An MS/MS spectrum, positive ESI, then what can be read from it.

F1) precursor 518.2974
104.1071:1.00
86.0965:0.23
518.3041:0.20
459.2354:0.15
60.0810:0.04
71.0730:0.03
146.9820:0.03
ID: Fragments with one fitting formula: 104.1071 C5H14NO+, 86.0965 C5H12N+. Commonly read as 104.1071 (choline), though other structures fit. Eluted at 468 s.

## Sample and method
Organism or sample type: Mus musculus
Instrument: Q Exactive
Study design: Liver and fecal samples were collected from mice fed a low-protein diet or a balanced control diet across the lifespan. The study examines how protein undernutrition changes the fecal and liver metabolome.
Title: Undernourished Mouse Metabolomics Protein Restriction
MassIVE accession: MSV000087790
